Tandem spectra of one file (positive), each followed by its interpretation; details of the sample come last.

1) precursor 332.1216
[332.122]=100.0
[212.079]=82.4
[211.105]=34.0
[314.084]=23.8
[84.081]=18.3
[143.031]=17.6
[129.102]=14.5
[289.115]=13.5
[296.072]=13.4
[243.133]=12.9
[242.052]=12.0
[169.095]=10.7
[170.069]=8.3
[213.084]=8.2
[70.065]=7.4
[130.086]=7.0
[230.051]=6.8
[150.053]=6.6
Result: Mass differences fit HNCO to 289.115, C6H10O5 to 170.069. Small ions: 130.086 C6H12NO2+, 129.102 C6H13N2O+, 84.081 C5H10N+, 70.065 C4H8N+. Formula: undetermined. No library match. RT 0.3 min.

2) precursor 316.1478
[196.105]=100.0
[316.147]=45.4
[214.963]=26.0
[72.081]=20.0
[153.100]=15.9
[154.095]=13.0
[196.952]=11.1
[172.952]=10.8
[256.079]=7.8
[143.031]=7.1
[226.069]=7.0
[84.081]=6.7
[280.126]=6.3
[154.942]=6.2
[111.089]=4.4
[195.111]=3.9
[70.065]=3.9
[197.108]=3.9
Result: Mass differences fit C6H10O5 to 154.095. Small ions: 84.081 C5H10N+, 72.081 C4H10N+. Formula: undetermined. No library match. RT 0.3 min.

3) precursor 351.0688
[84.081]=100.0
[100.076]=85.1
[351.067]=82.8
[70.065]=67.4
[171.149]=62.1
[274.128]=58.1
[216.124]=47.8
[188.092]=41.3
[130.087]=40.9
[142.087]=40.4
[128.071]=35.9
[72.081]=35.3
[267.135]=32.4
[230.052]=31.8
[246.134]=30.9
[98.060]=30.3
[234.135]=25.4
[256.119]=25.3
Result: Small ions: 142.087 C7H12NO2+, 130.087 C6H12NO2+, 128.071 C6H10NO2+, 100.076 C5H10NO+, 98.060 C5H8NO+, 84.081 C5H10N+, 72.081 C4H10N+, 70.065 C4H8N+. Formula: undetermined. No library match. RT 0.3 min.

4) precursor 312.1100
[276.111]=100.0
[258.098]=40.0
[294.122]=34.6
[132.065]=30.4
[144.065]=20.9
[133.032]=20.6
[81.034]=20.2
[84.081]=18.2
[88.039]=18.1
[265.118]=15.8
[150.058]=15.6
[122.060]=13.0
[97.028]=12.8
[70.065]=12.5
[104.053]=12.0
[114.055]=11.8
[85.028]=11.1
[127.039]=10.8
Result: Mass differences fit C6H10O5 to 150.058. Small ions: 144.065 C6H10NO3+, 132.065 C5H10NO3+, 127.039 C6H7O3+, 122.060 C7H8NO+, 114.055 C5H8NO2+, 97.028 C5H5O2+, 88.039 C3H6NO2+, 85.028 C4H5O2+, 84.081 C5H10N+, 81.034 C5H5O+, 70.065 C4H8N+. Formula: undetermined. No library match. RT 0.4 min.

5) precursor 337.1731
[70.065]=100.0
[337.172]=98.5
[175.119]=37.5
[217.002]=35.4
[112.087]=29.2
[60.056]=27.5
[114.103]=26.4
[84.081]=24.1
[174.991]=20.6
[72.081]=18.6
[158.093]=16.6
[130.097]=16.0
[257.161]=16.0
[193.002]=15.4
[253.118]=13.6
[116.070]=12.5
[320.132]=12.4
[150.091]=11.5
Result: Probably not a sample metabolite as such: calcium adduct ion, CaC14H33O4S+. Estimated probability 0.54. RT 0.4 min.

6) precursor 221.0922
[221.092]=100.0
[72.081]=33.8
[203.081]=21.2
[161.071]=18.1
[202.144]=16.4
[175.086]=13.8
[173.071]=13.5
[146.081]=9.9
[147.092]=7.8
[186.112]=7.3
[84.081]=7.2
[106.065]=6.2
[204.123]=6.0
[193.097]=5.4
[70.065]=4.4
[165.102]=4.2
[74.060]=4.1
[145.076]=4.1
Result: The ion is C11H13N2O3+. Estimated probability 0.96. RT 0.5 min.
Peaks:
  70.065: C4H8N+ loss of C7H5NO3
  74.060: C3H8NO+ loss of C8H5NO2
  84.081: C5H10N+ loss of C6H3NO3
  106.065: C7H8N+ loss of C4H5NO3
  145.076: C9H9N2+ loss of C2H4O3
  147.092: C9H11N2+ loss of C2H2O3
  161.071: C9H9N2O+ loss of C2H4O2
  165.102: C9H13N2O+ loss of C2O2
  173.071: C10H9N2O+ loss of CH4O2
  175.086: C10H11N2O+ loss of CH2O2
  193.097: C10H13N2O2+ loss of CO
  203.081: C11H11N2O2+ loss of H2O
  221.092: C11H13N2O3+ (precursor)

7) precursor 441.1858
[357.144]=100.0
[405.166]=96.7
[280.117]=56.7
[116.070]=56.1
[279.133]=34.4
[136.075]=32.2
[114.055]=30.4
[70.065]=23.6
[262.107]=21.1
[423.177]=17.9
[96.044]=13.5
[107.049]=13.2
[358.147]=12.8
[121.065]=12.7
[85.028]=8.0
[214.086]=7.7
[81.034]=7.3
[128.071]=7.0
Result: Likely formula C20H28N2O9 ([M+H]+, ion C20H29N2O9+). Estimated probability 0.80. RT 0.5 min.
Peaks:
  70.065: C4H8N+
  81.034: C5H5O+
  85.028: C4H5O2+
  96.044: C5H6NO+
  107.049: C7H7O+
  114.055: C5H8NO2+
  116.070: C5H10NO2+
  121.065: C8H9O+
  128.071: C6H10NO2+
  136.075: C8H10NO+
  214.086: C13H12NO2+
  262.107: C14H16NO4+ loss of C6H13NO5
  279.133: C14H19N2O4+ loss of C6H10O5
  280.117: C14H18NO5+ loss of C6H11NO4
  357.144: C19H21N2O5+ loss of CH8O4
  405.166: C20H25N2O7+ loss of 2 H2O
  423.177: C20H27N2O8+ loss of H2O
Chance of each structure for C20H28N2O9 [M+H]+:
  O=C(CNC(Cc1ccc(O)cc1)C(=O)N1CCCC1C(=O)O)C(O)C(O)C(O)CO (in silico) (0.09)
  O=C(O)C1CCCN1C(=O)C(Cc1ccc(O)cc1)NCC1(O)OC(CO)C(O)C1O (in silico) (0.05)
  not listed (0.86)

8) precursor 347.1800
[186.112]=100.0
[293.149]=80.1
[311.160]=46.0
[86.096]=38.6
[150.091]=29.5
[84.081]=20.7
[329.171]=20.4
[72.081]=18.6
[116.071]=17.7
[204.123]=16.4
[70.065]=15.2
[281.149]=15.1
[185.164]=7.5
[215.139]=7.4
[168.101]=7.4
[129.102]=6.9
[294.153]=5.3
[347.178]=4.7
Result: Likely formula C15H26N2O7 ([M+H]+, ion C15H27N2O7+). Likely class: Carboxylic acids and derivatives. Estimated probability 0.75. RT 0.6 min.
Peaks:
  70.065: C4H8N+
  72.081: C4H10N+
  84.081: C5H10N+
  86.096: C5H12N+
  116.071: C5H10NO2+
  129.102: C6H13N2O+
  150.091: C9H12NO+ loss of C6H15NO6
  168.101: C9H14NO2+ loss of C6H13NO5
  185.164: C10H21N2O+ loss of C5H6O6
  186.112: C9H16NO3+ loss of C6H11NO4
  204.123: C9H18NO4+ loss of C6H9NO3
  215.139: C10H19N2O3+ loss of C5H8O4
  281.149: C14H21N2O4+ loss of CH6O3
  293.149: C15H21N2O4+ loss of 3 H2O
  311.160: C15H23N2O5+ loss of 2 H2O
  329.171: C15H25N2O6+ loss of H2O
  347.178: C15H27N2O7+ (precursor)

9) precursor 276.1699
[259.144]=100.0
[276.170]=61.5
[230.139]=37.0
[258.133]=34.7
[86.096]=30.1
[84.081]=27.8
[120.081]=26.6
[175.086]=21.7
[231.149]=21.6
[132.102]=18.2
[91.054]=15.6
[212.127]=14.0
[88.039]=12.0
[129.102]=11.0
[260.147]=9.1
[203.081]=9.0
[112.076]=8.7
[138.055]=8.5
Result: The ion is C15H22N3O2+. Likely class: Carboxylic acids and derivatives. This scan alone may not settle the call. Estimated probability 0.95. RT 0.6 min.
Peaks:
  84.081: C5H10N+ loss of C10H12N2O2
  86.096: C5H12N+ loss of C10H10N2O2
  88.039: C3H6NO2+ loss of C12H16N2
  91.054: C7H7+ loss of C8H15N3O2
  112.076: C6H10NO+ loss of C9H12N2O
  120.081: C8H10N+ loss of C7H12N2O2
  129.102: C6H13N2O+ loss of C9H9NO
  132.102: C6H14NO2+ loss of C9H8N2
  138.055: C7H8NO2+ loss of C8H14N2
  175.086: C10H11N2O+ loss of C5H11NO
  203.081: C11H11N2O2+ loss of C4H11N
  231.149: C14H19N2O+ loss of CH3NO
  259.144: C15H19N2O2+ loss of NH3
  276.170: C15H22N3O2+ (precursor)
Chance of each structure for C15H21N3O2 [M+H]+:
  3-(4-aminobutyl)-6-benzylpiperazine-2,5-dione, NCCCCC1NC(=O)C(Cc2ccccc2)NC1=O (0.35)
  not listed (0.65)

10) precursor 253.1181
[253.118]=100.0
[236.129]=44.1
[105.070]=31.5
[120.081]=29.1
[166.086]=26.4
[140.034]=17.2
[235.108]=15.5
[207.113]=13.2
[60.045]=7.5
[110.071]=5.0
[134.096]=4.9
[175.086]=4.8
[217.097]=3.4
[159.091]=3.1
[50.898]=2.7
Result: The ion is C12H17N2O4+. Likely class: Carboxylic acids and derivatives. Estimated probability 1.00. RT 0.8 min.
Peaks:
  60.045: C2H6NO+ loss of C10H11NO3
  105.070: C8H9+ loss of C4H8N2O4
  120.081: C8H10N+ loss of C4H7NO4
  134.096: C9H12N+ loss of C3H5NO4
  140.034: C6H6NO3+ loss of C6H11NO
  159.091: C10H11N2+ loss of C2H6O4
  166.086: C9H12NO2+ loss of C3H5NO2
  175.086: C10H11N2O+ loss of C2H6O3
  207.113: C11H15N2O2+ loss of CH2O2
  217.097: C12H13N2O2+ loss of 2 H2O
  235.108: C12H15N2O3+ loss of H2O
  253.118: C12H17N2O4+ (precursor)

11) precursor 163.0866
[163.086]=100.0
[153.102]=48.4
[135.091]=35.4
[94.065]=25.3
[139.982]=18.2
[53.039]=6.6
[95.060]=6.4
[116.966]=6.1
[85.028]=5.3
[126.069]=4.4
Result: Likely formula C9H10N2O ([M+H]+, ion C9H11N2O+). RT 0.8 min.

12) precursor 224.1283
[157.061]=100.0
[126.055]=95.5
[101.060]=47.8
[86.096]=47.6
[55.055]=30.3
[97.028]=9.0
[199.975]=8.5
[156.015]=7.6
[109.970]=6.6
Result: Small ions: 126.055 C6H8NO2+, 101.060 C5H9O2+, 97.028 C5H5O2+, 86.096 C5H12N+, 55.055 C4H7+. Formula: undetermined. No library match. RT 1.4 min.

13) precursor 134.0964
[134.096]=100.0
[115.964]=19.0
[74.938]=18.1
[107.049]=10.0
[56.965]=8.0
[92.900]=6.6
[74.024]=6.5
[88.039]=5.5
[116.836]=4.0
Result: The ion is C9H12N+. Possibly formed in the source. RT 1.9 min.

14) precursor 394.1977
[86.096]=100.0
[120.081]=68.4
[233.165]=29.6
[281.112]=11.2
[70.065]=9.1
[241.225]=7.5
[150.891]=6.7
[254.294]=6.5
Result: [M+H]+ of C19H27N3O6; a weak lead is Ile-Phe-Asp, CCC(C)C(N)C(=O)NC(Cc1ccccc1)C(=O)NC(CC(=O)O)C(=O)O or something close to it. Likely class: Carboxylic acids and derivatives. Estimated probability 0.51. RT 2.2 min.
Peaks:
  70.065: C4H8N+
  86.096: C5H12N+
  120.081: C8H10N+
  233.165: C14H21N2O+ loss of C5H7NO5
  281.112: C13H17N2O5+ loss of C6H11NO
Chance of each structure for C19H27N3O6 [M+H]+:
  Ile-Phe-Asp, CCC(C)C(N)C(=O)NC(Cc1ccccc1)C(=O)NC(CC(=O)O)C(=O)O (0.51)
  Leu-Phe-Asp, CC(C)CC(N)C(=O)NC(Cc1ccccc1)C(=O)NC(CC(=O)O)C(=O)O (0.09)
  not listed (0.40)

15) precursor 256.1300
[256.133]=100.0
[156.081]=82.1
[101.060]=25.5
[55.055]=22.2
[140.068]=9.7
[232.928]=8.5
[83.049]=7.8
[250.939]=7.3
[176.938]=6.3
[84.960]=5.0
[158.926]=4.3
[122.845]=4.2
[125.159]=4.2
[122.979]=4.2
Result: Small ions: 101.060 C5H9O2+, 83.049 C5H7O+, 55.055 C4H7+. Formula: undetermined. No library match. RT 2.5 min.

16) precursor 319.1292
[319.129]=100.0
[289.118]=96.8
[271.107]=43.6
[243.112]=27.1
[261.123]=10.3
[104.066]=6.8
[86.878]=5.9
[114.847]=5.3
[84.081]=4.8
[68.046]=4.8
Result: Mass differences fit CH2O to 289.118. Ranked ion formulas (unconfirmed): C16H19N2O5+ (score 0.35, explains 74%). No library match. RT 2.5 min.

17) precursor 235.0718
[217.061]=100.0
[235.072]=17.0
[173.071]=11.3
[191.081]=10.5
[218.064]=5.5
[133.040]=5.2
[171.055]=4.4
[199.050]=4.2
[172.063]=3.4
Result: Likely formula C11H10N2O4 ([M+H]+, ion C11H11N2O4+). Estimated probability 0.79. RT 2.5 min.
Peaks:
  133.040: C7H5N2O+ loss of C4H6O3
  171.055: C10H7N2O+ loss of CH2O2 + H2O
  173.071: C10H9N2O+ loss of CH2O3
  191.081: C10H11N2O2+ loss of CO2
  199.050: C11H7N2O2+ loss of 2 H2O
  217.061: C11H9N2O3+ loss of H2O
  235.072: C11H11N2O4+ (precursor)

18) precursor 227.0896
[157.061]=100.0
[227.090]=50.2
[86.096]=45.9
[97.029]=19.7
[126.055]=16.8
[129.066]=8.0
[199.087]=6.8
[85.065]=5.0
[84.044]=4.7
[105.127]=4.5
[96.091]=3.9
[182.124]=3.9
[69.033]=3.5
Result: Small ions: 157.061 C6H9N2O3+, 97.029 C5H5O2+, 85.065 C5H9O+. Formula: undetermined. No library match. RT 2.6 min.

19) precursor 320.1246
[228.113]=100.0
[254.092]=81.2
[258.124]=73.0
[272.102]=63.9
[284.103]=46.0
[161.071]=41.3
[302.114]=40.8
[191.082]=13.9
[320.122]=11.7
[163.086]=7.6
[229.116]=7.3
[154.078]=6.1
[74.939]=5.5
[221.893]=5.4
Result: Mass differences fit H2O to 302.114, 2 H2O to 284.103, C5H7NO3 to 191.082. Ranked ion formulas (unconfirmed): C15H18N3O5+ (score 0.75, explains 90%). The first would be C15H17N3O5 as [M+H]+. If C15H18N3O5+: fragment formulas: 302.114 C15H16N3O4+, 284.103 C15H14N3O3+, 272.102 C14H14N3O3+, 258.124 C14H16N3O2+, 254.092 C14H12N3O2+, 228.113 C13H14N3O+, 191.082 C10H11N2O2+, 163.086 C9H11N2O+, 161.071 C9H9N2O+. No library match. RT 2.6 min.

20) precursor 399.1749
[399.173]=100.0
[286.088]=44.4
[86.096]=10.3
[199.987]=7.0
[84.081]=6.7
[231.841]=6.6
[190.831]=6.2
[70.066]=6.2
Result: Small ions: 86.096 C5H12N+, 84.081 C5H10N+, 70.066 C4H8N+. Formula: undetermined. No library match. RT 2.7 min.

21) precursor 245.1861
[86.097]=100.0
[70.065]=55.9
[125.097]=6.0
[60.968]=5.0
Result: Likely formula C12H24N2O3 ([M+H]+, ion C12H25N2O3+). Likely class: Carboxylic acids and derivatives. Estimated probability 0.81. RT 3.1 min.
Peaks:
  70.065: C4H8N+ loss of C8H17NO3
  86.097: C5H12N+ loss of C7H13NO3
Chance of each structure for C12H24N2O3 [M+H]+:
  H-Leu-Ile-OH, CCC(C)C(NC(=O)C(N)CC(C)C)C(=O)O (0.30)
  Leucylleucine, CC(C)CC(N)C(=O)NC(CC(C)C)C(=O)O (0.04)
  not listed (0.66)

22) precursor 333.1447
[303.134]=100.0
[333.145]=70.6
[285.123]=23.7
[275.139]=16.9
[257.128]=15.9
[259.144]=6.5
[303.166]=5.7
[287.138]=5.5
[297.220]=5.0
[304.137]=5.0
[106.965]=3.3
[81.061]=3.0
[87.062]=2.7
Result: Mass differences fit CH2O to 303.134. Ranked ion formulas (unconfirmed): C17H21N2O5+ (score 0.85, explains 70%). The first would be C17H20N2O5 as [M+H]+. If C17H21N2O5+: assigned ions: 303.134 C16H19N2O4+, 287.138 C16H19N2O3+, 285.123 C16H17N2O3+, 275.139 C15H19N2O3+, 259.144 C15H19N2O2+, 257.128 C15H17N2O2+. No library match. RT 3.1 min.

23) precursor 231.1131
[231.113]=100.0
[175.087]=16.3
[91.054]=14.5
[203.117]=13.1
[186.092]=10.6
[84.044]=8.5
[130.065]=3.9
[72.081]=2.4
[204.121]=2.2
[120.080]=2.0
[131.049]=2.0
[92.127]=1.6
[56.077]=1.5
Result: Mass differences fit CO to 203.117, CH3NO to 186.092. Ranked ion formulas (unconfirmed): C13H15N2O2+ (score 0.79, explains 81%). The first would be C13H14N2O2 as [M+H]+. If C13H15N2O2+: main product ions: 203.117 C12H15N2O+, 186.092 C12H12NO+, 175.087 C10H11N2O+, 131.049 C9H7O+, 130.065 C9H8N+, 120.080 C8H10N+, 91.054 C7H7+, 84.044 C4H6NO+, 72.081 C4H10N+. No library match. RT 3.2 min.

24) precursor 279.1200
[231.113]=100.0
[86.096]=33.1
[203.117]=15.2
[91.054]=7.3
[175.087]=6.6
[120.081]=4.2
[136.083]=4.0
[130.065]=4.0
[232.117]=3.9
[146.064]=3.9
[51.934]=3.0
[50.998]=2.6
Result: Small ions: 91.054 C7H7+, 86.096 C5H12N+. Formula: undetermined. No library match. RT 3.2 min.

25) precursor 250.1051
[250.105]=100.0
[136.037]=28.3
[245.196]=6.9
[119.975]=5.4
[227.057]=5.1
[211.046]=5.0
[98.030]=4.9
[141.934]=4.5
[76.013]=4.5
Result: Ion formula probably C11H17NNaO4+. This ion alone may not settle the call. RT 3.2 min.

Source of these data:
Species: Rattus
Acquired on: Q Exactive
Preparation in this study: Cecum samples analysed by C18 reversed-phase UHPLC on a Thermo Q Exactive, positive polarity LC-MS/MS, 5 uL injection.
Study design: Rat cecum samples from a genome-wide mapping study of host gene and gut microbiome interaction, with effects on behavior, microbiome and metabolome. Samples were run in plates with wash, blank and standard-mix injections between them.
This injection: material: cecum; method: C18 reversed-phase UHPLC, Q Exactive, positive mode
Study: SEED - Rat Cecum
